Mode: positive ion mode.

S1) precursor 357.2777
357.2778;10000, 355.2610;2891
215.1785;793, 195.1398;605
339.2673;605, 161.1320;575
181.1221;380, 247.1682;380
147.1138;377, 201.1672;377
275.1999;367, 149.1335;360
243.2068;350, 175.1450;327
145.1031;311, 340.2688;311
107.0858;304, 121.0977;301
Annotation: The ion is C24H37O2+. Retention time: 345 s.

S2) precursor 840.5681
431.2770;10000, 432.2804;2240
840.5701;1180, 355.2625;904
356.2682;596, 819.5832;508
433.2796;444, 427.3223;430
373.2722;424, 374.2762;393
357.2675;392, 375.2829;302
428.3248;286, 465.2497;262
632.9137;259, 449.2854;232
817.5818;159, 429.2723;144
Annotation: Ion formula probably C48H80NaO10+. What was isolated is the M+1 isotope of that ion. (p = 0.67). Retention time: 343 s.

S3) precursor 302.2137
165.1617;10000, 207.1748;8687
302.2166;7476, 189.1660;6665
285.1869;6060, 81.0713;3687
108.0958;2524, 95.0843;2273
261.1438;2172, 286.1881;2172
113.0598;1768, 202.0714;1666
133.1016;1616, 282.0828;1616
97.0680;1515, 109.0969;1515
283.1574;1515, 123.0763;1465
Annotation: Precursor loses NH3 to 285.1869. By mass alone: 133.1016 C10H13+, 113.0598 C6H9O2+. Retention time: 354 s.

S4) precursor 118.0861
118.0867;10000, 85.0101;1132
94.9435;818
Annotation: Ion formula probably C5H12NO2+. A better scan would help confirm this. Retention time: 366 s.

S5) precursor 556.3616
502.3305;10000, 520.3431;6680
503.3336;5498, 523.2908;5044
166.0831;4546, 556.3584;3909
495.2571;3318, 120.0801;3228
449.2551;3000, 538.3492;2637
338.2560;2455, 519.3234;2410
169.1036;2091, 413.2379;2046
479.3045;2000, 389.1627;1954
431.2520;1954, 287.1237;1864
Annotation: [M+H]+ of C33H49NO6; probably Phe-CA, CC(CCC(=O)NC(Cc1ccccc1)C(=O)O)C1CCC2C3C(O)CC4CC(O)CCC4(C)C3CC(O)C12C or a near isomer. Retention time: 374 s.

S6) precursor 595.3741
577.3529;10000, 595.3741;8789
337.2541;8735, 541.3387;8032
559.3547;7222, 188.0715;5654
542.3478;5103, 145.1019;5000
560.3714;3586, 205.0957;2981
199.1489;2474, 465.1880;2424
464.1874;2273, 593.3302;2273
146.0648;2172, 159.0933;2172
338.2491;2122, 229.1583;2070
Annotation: Ion formula probably C35H51N2O6+. Retention time: 367 s.

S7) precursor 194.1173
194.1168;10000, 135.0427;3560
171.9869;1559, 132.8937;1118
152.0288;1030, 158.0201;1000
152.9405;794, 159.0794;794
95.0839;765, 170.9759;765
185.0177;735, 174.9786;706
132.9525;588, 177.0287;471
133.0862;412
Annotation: Ion formula probably C11H16NO2+. Retention time: 368 s.

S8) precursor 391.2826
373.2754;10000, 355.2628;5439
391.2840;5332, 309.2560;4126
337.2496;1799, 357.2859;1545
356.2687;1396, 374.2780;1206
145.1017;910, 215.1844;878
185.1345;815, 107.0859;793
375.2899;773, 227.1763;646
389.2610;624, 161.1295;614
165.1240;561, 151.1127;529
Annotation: The ion is C24H39O4+. A better scan would help confirm this. Retention time: 376 s.

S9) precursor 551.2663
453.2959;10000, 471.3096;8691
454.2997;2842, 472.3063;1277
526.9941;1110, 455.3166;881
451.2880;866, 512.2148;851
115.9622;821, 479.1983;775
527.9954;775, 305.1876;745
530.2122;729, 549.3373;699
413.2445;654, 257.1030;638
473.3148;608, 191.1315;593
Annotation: Ion formula probably C27H44NaO8S+. Another ion of the same compound would help confirm this. (p = 0.81). Retention time: 350 s.
Peaks:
453.2959 C27H42NaO4+ loss of H2O4S
471.3096 C27H44NaO5+ loss of SO3

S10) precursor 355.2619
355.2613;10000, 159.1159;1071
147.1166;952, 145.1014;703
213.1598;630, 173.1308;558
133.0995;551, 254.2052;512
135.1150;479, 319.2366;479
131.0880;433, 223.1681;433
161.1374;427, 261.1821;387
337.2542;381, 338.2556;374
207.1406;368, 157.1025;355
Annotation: The ion is C24H35O2+. Retention time: 338 s.

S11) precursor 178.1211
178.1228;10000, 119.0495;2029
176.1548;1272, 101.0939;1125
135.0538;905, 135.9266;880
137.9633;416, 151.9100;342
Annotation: The ion is C11H16NO+. A better scan would help confirm this. Retention time: 364 s.

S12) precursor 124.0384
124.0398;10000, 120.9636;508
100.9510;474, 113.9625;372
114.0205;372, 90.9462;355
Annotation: The ion is C6H6NO2+. A better scan would help confirm this. Retention time: 367 s.

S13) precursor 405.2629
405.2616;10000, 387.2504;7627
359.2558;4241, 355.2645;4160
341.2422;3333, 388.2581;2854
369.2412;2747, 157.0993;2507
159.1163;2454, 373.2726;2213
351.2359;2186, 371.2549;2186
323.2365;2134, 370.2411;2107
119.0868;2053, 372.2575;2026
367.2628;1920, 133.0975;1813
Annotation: The ion is C24H37O5+. Retention time: 330 s.

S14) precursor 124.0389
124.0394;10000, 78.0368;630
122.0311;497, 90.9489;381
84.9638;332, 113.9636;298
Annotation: Ion formula probably C6H6NO2+. Retention time: 333 s.

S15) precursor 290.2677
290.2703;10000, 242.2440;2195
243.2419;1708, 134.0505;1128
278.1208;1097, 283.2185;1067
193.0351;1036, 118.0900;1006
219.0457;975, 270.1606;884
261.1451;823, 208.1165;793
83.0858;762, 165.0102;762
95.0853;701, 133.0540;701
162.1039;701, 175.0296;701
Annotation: Ion formula probably C16H36NO3+. A better scan would help confirm this. Retention time: 347 s.

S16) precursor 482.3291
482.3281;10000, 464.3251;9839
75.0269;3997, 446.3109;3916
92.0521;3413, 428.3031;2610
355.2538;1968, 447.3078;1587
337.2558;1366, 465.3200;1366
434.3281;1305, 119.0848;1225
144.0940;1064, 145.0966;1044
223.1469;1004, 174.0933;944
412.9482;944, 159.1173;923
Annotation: The ion is C27H48NO4S+. A better scan would help confirm this. Retention time: 333 s.

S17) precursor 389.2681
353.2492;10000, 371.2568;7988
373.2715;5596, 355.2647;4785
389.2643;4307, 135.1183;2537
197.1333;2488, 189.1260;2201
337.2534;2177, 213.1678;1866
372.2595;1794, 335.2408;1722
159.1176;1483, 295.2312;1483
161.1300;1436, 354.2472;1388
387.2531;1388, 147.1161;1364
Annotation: The ion is C24H37O4+. A better scan would help confirm this. Retention time: 329 s.

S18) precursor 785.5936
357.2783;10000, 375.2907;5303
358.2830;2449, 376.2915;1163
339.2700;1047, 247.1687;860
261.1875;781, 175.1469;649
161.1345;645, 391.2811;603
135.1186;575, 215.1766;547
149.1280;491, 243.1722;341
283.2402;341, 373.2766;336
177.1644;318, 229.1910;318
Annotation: The ion is C48H81O8+. A better scan would help confirm this. (p = 0.96). Retention time: 373 s.
Peaks:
247.1687 C16H23O2+
357.2783 C24H37O2+
375.2907 C24H39O3+

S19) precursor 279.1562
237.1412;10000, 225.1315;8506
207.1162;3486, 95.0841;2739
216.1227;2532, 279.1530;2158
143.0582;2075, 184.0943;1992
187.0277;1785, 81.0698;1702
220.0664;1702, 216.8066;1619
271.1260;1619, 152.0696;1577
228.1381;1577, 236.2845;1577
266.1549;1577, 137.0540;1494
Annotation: The ion is C14H24NaO4+. Another ion of the same compound would help confirm this. Some main peaks are unassigned, so the spectrum may be mixed. Retention time: 374 s.

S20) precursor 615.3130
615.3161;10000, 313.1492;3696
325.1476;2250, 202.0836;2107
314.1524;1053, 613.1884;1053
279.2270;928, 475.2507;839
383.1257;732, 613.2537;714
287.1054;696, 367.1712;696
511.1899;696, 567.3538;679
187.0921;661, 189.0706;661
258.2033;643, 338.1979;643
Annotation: Ion formula probably C33H44N4NaO6+. (p = 0.56). Retention time: 349 s.
Peaks:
189.0706 C15H9+
202.0836 C10H13NNaO2+
279.2270 C13H31N2O4+
287.1054 C20H15O2+
325.1476 C12H22N4NaO5+
338.1979 C21H26N2O2+•
383.1257 C23H20NaO4+
615.3161 C33H44N4NaO6+ precursor
Ranked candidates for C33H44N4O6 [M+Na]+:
47% Urobilinogen, CCC1=C(C)C(Cc2[nH]c(Cc3[nH]c(CC4NC(=O)C(C)=C4CC)c(C)c3CCC(=O)O)c(CCC(=O)O)c2C)NC1=O
53% something else

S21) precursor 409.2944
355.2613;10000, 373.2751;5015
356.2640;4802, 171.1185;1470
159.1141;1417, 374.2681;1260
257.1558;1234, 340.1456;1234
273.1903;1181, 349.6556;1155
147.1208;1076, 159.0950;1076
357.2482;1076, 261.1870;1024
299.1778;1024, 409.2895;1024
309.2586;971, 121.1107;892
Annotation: Tentatively cholic acid, CC(CCC(=O)O)C1CCC2C3C(O)CC4CC(O)CCC4(C)C3CC(O)C12C or a related isomer (C24H40O5, [M+H]+). Retention time: 349 s.

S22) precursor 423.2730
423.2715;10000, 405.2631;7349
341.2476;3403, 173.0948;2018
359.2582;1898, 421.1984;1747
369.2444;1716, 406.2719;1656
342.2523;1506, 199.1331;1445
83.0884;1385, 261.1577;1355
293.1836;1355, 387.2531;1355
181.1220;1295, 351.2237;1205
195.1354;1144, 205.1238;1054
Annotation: The ion is C24H39O6+. Retention time: 332 s.

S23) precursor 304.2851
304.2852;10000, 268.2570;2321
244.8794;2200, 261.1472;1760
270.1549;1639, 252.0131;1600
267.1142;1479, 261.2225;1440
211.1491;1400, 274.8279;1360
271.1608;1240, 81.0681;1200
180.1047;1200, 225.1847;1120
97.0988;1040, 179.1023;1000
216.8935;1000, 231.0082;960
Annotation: Ion formula probably C17H38NO3+. A better scan would help confirm this. Some main peaks are unassigned, so the spectrum may be mixed. Retention time: 372 s.

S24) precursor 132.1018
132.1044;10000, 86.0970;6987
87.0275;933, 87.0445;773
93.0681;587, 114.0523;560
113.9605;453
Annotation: Precursor loses C2H7N to 87.0445, CH2O2 to 86.0970. Candidate ion formulas, none certain: C6H14NO2+ (score 0.63, explains 53%). If right, neutral C6H13NO2, [M+H]+. Under C6H14NO2+: fragment formulas: 87.0445 C4H7O2+, 86.0970 C5H12N+. Retention time: 348 s.

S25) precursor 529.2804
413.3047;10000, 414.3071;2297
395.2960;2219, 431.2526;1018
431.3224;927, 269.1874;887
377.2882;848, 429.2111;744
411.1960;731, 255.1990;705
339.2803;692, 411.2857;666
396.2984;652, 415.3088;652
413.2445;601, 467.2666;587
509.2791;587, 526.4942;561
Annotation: The ion is C27H45O8S+. Retention time: 351 s.

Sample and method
Source: Mus musculus
Acquired on: maXis
Preparation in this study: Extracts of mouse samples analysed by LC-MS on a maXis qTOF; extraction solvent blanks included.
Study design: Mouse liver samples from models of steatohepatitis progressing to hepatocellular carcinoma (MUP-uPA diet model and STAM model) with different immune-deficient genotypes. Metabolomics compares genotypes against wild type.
Genotype: wild type
Model: MUP-uPA
Dataset: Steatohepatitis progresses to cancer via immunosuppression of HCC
